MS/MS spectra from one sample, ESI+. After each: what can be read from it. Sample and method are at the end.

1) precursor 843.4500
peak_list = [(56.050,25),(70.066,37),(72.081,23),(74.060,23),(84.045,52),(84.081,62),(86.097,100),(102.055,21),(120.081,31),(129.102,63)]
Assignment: Low-mass fragments fit 129.102 C6H13N2O+, 120.081 C8H10N+, 102.055 C4H8NO2+, 86.097 C5H12N+, 84.081 C5H10N+, 84.045 C4H6NO+, 74.060 C3H8NO+, 72.081 C4H10N+, 70.066 C4H8N+, 56.050 C3H6N+. Often a marker: 120.081 (phenylalanine immonium), 86.097 (leucine or isoleucine immonium), 84.081 (lysine or pipecolate immonium); isomers are possible. Elutes at 4.0 min.

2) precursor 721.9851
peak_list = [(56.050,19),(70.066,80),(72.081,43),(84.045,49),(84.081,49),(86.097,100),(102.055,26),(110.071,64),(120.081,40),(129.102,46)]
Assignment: Low-mass fragments fit 129.102 C6H13N2O+, 120.081 C8H10N+, 110.071 C5H8N3+, 102.055 C4H8NO2+, 86.097 C5H12N+, 84.081 C5H10N+, 84.045 C4H6NO+, 72.081 C4H10N+, 70.066 C4H8N+, 56.050 C3H6N+. Often a marker: 120.081 (phenylalanine immonium), 110.071 (histidine immonium), 86.097 (leucine or isoleucine immonium); isomers are possible. Elutes at 4.0 min.

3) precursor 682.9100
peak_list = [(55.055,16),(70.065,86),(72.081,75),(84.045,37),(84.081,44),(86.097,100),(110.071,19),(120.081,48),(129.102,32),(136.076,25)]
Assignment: Low-mass fragments fit 136.076 C8H10NO+, 129.102 C6H13N2O+, 120.081 C8H10N+, 110.071 C5H8N3+, 86.097 C5H12N+, 84.081 C5H10N+, 84.045 C4H6NO+, 72.081 C4H10N+, 70.065 C4H8N+, 55.055 C4H7+. Often a marker: 136.076 (tyrosine immonium), 120.081 (phenylalanine immonium), 110.071 (histidine immonium); isomers are possible. Elutes at 4.6 min.

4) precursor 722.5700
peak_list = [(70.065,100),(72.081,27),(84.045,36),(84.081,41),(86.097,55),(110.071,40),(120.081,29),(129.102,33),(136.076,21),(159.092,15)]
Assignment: Low-mass fragments fit 159.092 C10H11N2+, 136.076 C8H10NO+, 129.102 C6H13N2O+, 120.081 C8H10N+, 110.071 C5H8N3+, 86.097 C5H12N+, 84.081 C5H10N+, 84.045 C4H6NO+, 72.081 C4H10N+, 70.065 C4H8N+. Often a marker: 159.092 (tryptophan immonium), 136.076 (tyrosine immonium), 120.081 (phenylalanine immonium); isomers are possible. Elutes at 4.4 min.

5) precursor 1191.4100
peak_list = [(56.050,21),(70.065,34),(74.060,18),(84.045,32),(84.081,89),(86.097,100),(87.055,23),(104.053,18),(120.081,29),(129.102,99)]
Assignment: Low-mass fragments fit 129.102 C6H13N2O+, 120.081 C8H10N+, 87.055 C3H7N2O+, 86.097 C5H12N+, 84.081 C5H10N+, 84.045 C4H6NO+, 74.060 C3H8NO+, 70.065 C4H8N+, 56.050 C3H6N+. Often a marker: 120.081 (phenylalanine immonium), 86.097 (leucine or isoleucine immonium), 84.081 (lysine or pipecolate immonium); isomers are possible. Elutes at 4.4 min.

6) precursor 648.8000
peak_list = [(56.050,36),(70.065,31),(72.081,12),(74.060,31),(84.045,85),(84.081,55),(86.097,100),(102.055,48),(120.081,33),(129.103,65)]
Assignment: Low-mass fragments fit 129.103 C6H13N2O+, 120.081 C8H10N+, 102.055 C4H8NO2+, 86.097 C5H12N+, 84.081 C5H10N+, 84.045 C4H6NO+, 74.060 C3H8NO+, 72.081 C4H10N+, 70.065 C4H8N+, 56.050 C3H6N+. Often a marker: 120.081 (phenylalanine immonium), 86.097 (leucine or isoleucine immonium), 84.081 (lysine or pipecolate immonium); isomers are possible. Elutes at 4.2 min.

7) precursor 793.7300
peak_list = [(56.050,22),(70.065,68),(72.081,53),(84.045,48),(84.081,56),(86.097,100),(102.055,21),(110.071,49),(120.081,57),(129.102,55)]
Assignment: Low-mass fragments fit 129.102 C6H13N2O+, 120.081 C8H10N+, 110.071 C5H8N3+, 102.055 C4H8NO2+, 86.097 C5H12N+, 84.081 C5H10N+, 84.045 C4H6NO+, 72.081 C4H10N+, 70.065 C4H8N+, 56.050 C3H6N+. Often a marker: 120.081 (phenylalanine immonium), 110.071 (histidine immonium), 86.097 (leucine or isoleucine immonium); isomers are possible. Elutes at 4.4 min.

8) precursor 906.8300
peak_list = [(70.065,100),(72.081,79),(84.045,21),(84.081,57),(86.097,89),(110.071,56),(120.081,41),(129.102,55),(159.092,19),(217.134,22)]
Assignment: Low-mass fragments fit 159.092 C10H11N2+, 129.102 C6H13N2O+, 120.081 C8H10N+, 110.071 C5H8N3+, 86.097 C5H12N+, 84.081 C5H10N+, 84.045 C4H6NO+, 72.081 C4H10N+, 70.065 C4H8N+. Often a marker: 159.092 (tryptophan immonium), 120.081 (phenylalanine immonium), 110.071 (histidine immonium); isomers are possible. Elutes at 4.5 min.

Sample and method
Species: Mus musculus
Acquired on: Q Exactive
Preparation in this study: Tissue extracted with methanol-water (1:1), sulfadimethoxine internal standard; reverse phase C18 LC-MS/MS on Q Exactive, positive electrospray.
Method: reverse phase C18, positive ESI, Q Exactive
Extract: methanol-water (1:1)
Material: liver
Title: ABX 3D Mouse Plates 1-16
